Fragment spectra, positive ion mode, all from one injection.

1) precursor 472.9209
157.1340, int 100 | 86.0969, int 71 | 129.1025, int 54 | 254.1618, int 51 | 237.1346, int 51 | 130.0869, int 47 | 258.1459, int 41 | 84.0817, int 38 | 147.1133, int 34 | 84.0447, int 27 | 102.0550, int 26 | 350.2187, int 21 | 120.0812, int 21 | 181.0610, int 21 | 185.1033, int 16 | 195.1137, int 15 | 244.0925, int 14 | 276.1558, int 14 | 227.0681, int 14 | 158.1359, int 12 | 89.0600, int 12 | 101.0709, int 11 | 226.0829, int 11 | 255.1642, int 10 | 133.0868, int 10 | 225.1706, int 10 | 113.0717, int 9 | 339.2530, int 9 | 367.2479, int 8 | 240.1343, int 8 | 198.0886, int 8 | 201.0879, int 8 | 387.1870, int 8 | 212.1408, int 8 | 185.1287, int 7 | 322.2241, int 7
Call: By mass alone: 147.1133 C6H15N2O2+, 86.0969 C5H12N+, 84.0817 C5H10N+. Elutes at 3.3 min.

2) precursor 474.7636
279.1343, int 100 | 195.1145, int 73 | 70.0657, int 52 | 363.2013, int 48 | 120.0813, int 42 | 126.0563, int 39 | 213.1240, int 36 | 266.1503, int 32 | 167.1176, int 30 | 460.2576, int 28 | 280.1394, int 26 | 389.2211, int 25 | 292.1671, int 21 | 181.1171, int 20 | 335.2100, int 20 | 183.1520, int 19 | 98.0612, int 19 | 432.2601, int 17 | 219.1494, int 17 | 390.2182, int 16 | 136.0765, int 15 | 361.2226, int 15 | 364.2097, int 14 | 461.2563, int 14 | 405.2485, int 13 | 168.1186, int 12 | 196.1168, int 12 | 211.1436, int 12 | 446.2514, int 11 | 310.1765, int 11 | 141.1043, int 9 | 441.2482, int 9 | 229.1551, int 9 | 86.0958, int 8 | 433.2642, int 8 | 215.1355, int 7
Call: By mass alone: 126.0563 C6H8NO2+, 120.0813 C8H10N+, 70.0657 C4H8N+. Elutes at 3.4 min.

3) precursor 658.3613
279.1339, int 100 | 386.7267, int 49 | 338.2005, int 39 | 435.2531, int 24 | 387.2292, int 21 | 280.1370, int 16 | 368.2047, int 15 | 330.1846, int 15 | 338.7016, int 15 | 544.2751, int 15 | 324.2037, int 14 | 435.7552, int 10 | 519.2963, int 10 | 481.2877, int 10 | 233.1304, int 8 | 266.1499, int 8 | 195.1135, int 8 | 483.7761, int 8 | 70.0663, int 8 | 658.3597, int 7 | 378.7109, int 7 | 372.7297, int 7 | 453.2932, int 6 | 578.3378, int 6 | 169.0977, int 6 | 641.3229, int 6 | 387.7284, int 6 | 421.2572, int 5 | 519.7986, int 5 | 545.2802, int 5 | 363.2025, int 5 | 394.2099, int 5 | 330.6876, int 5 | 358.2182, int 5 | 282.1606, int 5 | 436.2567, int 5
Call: Ion formula probably C32H48N7O8+. (p = 0.67). Elutes at 3.4 min.

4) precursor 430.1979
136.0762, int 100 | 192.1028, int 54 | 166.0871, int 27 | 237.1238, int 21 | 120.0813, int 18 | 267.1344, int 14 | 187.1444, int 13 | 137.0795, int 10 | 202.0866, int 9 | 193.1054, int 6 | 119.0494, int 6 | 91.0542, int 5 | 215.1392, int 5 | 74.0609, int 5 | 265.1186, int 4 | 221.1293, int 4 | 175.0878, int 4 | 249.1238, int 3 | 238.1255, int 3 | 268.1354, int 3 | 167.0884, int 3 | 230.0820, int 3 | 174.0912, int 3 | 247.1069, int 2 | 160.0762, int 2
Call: Likely Tyr-Thr-Phe, CC(O)C(NC(=O)C(N)Cc1ccc(O)cc1)C(=O)NC(Cc1ccccc1)C(=O)O or a close isomer (C22H27N3O6, [M+H]+). Likely class: Carboxylic acids and derivatives. (p = 0.74). Elutes at 3.3 min.
Chance of each structure for C22H27N3O6 [M+H]+: 0.74 Tyr-Thr-Phe, CC(O)C(NC(=O)C(N)Cc1ccc(O)cc1)C(=O)NC(Cc1ccccc1)C(=O)O | 0.26 not listed

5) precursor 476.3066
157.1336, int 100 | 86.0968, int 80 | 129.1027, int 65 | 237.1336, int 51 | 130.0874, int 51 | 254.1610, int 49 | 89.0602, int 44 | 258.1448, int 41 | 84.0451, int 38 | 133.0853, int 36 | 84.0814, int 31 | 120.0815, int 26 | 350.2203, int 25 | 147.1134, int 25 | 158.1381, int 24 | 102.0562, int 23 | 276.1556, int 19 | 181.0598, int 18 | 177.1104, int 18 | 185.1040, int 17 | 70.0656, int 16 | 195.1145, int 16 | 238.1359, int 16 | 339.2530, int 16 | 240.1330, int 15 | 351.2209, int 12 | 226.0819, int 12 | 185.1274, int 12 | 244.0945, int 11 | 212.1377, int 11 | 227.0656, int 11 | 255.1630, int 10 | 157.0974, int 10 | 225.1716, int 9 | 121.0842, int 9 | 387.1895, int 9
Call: Ion formula probably C20H46NO11+. This scan alone may not settle the call. Elutes at 3.3 min.

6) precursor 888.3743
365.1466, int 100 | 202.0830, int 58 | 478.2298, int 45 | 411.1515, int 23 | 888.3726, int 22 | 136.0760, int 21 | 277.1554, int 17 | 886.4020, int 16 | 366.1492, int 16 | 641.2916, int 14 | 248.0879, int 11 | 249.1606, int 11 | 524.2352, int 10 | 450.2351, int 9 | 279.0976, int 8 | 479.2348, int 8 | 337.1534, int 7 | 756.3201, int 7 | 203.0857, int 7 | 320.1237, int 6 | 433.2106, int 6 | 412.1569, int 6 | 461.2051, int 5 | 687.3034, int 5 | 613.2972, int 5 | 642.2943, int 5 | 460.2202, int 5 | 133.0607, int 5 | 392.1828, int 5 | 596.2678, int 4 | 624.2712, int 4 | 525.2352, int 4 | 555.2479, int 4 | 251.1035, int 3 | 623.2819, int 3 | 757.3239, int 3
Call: Ion C39H54N9O15+, likely [M+H]+ of C39H53N9O15; structure open. (p = 0.83). Elutes at 3.1 min.
Chance of each structure for C39H53N9O15 [M+H]+: 0.15 CC(C)CC(NC(=O)C(Cc1ccc(O)cc1)NC(=O)C(CC(N)=O)NC(=O)C(N)CO)C(=O)NC(Cc1ccc(O)cc1)C(=O)NC(CC(=O)O)C(=O)NC(CC(N)=O)C(=O)O (in silico) | 0.85 not listed

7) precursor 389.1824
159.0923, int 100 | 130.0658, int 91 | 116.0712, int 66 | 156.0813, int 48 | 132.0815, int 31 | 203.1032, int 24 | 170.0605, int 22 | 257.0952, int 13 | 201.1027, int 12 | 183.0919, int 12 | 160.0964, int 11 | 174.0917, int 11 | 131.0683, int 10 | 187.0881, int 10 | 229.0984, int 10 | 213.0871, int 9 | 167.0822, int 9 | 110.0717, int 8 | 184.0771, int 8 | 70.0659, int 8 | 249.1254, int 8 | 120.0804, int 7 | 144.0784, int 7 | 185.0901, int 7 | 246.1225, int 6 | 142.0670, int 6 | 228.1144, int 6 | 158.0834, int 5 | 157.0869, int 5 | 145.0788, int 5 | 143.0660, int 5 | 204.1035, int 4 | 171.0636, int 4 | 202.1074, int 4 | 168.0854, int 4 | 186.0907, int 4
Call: Likely NC(Cc1c[nH]c2ccccc12)C(=O)NC(CO)C(=O)N1CCCC1C(=O)O or a close isomer (C19H24N4O5, [M+H]+). (p = 0.78). Elutes at 3.0 min.
Chance of each structure for C19H24N4O5 [M+H]+: 0.78 NC(Cc1c[nH]c2ccccc12)C(=O)NC(CO)C(=O)N1CCCC1C(=O)O | 0.22 not listed

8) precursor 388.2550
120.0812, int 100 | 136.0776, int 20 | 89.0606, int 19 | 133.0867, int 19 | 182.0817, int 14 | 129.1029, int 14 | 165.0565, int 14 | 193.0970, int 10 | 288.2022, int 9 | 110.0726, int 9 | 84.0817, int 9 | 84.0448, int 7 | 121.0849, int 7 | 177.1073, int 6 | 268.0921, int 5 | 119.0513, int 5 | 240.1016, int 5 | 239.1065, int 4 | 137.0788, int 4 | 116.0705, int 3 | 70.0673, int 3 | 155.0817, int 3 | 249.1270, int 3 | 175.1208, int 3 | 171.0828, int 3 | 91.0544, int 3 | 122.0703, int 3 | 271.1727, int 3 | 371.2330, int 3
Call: Ion formula probably C16H38NO9+. (p = 0.59). Elutes at 3.1 min.

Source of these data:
Sample origin: Homo sapiens
Instrument: maXis
This injection: material: saliva; treatment: after tooth brushing; time: time point 2; extract: methanol
Data set: SEED - Saliva Metabolomics
Repository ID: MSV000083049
